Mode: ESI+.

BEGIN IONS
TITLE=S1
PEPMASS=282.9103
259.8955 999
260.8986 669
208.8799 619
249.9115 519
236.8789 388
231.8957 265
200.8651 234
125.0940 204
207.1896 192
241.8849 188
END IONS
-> Likely inorganic or metal-containing ion. Estimated probability 0.65. Retention time: 12.4 min.

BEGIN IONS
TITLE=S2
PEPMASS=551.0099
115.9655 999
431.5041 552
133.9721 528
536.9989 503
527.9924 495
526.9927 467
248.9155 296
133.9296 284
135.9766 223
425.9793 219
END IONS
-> Likely inorganic or metal-containing ion. Estimated probability 0.65. Retention time: 12.5 min.

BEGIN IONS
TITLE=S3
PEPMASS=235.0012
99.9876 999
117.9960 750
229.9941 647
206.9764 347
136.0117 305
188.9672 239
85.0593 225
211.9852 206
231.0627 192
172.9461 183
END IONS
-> Likely inorganic or metal-containing ion. Estimated probability 0.80. Retention time: 12.6 min.

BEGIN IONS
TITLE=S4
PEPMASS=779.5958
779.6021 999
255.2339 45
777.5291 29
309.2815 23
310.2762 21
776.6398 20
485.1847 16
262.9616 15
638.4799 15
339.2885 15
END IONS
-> Unassigned. Retention time: 11.9 min.

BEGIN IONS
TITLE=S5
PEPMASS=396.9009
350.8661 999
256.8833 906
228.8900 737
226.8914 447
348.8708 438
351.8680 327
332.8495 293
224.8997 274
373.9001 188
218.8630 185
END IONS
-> Likely inorganic or metal-containing ion. Estimated probability 0.65. Retention time: 12.9 min.

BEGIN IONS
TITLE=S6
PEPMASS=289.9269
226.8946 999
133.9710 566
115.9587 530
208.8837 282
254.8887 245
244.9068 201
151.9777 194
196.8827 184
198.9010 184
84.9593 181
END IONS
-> Likely inorganic or metal-containing ion. Estimated probability 0.65. Retention time: 12.8 min.

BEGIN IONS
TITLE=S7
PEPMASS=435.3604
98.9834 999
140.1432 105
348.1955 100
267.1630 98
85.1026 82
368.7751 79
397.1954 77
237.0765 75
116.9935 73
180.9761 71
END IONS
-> Small ions: 140.1432 C9H18N+. Retention time: 12.3 min.

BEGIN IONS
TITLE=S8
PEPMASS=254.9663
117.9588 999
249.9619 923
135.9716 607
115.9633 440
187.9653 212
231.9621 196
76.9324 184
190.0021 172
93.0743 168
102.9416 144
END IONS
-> Likely inorganic or metal-containing ion. Estimated probability 0.65. Retention time: 12.6 min.

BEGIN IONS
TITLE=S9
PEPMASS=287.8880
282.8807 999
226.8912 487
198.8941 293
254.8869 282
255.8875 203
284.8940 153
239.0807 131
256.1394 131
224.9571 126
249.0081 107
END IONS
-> Likely inorganic or metal-containing ion. Estimated probability 0.65. Retention time: 12.9 min.

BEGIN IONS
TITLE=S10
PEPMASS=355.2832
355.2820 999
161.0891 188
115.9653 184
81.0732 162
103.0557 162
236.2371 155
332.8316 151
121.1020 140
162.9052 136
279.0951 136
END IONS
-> Tentative composition C21H39O4+. A better scan would help confirm this. Much of the strong signal is not assigned to this ion. Retention time: 12.0 min.

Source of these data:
Species: Homo sapiens
Mass spectrometer: maXis
Sample: method: maXis QTOF LC-MS
Data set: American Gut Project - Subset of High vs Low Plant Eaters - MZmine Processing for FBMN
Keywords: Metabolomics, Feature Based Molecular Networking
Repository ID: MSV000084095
